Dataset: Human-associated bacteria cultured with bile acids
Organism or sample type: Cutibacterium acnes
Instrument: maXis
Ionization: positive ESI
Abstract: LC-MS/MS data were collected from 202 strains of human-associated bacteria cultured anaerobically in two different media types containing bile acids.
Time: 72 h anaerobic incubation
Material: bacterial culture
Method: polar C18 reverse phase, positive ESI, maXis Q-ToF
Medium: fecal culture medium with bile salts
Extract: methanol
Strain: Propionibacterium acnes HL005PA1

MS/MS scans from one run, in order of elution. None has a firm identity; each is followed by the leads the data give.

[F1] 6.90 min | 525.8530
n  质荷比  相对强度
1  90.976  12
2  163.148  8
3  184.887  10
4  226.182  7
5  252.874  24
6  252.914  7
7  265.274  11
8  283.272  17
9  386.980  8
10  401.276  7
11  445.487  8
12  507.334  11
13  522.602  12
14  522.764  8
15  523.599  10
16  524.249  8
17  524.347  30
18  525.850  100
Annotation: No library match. Formula: undetermined. Fragments with one fitting formula: 163.148 C12H19+.

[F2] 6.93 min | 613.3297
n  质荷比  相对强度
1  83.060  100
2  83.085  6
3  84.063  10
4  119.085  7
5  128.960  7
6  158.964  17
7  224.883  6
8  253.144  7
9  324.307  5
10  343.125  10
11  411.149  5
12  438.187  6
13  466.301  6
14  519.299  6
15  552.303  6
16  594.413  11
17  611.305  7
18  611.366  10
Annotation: Tentative composition C34H37N12+. A better scan would help confirm this.
Peak formulas, by exact mass: 519.299 = C31H35N8+ (C3H2N4 lost) | 438.187 = C22H20N11+ | 343.125 = C25H15N2+ | 253.144 = C15H17N4+ | 119.085 = C9H11+ | 83.085 = C6H11+ | 83.060 = C4H7N2+

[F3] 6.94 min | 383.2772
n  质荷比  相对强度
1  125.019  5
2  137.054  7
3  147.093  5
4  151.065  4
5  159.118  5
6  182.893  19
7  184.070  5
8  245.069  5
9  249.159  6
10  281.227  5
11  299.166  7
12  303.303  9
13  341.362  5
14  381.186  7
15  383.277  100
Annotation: Tentative composition C22H39O5+. A better scan would help confirm this.

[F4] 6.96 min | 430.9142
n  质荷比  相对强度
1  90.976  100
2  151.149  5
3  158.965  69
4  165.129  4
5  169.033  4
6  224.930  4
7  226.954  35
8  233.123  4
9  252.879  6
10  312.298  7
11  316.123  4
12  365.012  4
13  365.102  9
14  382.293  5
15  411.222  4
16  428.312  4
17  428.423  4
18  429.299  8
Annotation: Likely salt cluster ion: C6H6O12Na7+.

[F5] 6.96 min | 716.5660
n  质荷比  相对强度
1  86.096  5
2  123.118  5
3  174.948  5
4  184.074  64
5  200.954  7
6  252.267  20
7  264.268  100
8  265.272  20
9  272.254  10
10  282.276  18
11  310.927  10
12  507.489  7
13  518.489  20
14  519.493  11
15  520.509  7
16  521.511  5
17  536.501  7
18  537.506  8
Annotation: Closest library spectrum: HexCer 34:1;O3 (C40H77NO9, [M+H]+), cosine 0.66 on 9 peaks; too weak to name it. Formula: undetermined. Fragments with one fitting formula: 86.096 C5H12N+.

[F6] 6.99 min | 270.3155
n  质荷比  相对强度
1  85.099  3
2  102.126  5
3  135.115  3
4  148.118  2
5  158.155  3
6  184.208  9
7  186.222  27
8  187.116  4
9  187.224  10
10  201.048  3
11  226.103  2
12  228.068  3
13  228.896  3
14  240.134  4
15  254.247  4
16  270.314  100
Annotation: Composition C18H40N+; not identified further. A better scan would help confirm this.

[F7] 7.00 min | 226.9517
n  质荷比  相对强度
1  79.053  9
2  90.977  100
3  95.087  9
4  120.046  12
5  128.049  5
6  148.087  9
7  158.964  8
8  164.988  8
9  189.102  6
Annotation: Likely salt cluster ion: C3H3O6Na4+. A better scan would help confirm this.

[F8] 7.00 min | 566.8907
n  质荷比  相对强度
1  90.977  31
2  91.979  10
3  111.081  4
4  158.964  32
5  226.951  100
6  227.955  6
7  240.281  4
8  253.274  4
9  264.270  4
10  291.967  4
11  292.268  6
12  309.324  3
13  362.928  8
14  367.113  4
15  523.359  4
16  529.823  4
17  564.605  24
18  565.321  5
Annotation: Likely inorganic or metal-containing ion.

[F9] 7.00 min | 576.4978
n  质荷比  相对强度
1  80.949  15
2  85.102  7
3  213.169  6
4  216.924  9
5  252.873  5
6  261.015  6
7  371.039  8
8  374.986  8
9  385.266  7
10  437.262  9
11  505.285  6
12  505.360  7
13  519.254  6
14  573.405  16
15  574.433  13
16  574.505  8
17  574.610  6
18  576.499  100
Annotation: Composition C34H67NNaO4+; not identified further. Another ion of the same compound would help confirm this.

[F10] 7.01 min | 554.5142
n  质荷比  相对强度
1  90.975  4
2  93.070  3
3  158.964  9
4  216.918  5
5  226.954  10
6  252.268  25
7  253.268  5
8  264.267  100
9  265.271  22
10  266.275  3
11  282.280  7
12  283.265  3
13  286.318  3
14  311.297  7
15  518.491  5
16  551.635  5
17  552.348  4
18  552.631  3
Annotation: Probably Cer 34:1;O3, C34H67NO4, as [M+H]+. A better scan would help confirm this.
Peak formulas, by exact mass: 518.491 = C34H64NO2+ (2 H2O lost) | 282.280 = C18H36NO+ | 264.267 = C18H34N+ | 252.268 = C17H34N+

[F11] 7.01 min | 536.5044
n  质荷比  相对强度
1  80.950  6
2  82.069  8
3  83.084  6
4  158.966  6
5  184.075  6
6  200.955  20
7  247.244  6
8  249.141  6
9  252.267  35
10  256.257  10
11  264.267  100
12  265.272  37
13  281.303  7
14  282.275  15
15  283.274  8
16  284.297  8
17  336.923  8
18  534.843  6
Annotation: Composition C34H66NO3+; not identified further.

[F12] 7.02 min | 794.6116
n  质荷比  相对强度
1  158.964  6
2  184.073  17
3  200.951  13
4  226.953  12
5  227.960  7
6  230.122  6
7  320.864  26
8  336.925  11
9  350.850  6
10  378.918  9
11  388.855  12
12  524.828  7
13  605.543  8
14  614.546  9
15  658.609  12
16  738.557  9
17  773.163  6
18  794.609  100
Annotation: Tentative composition C46H85NO7P+. A better scan would help confirm this.
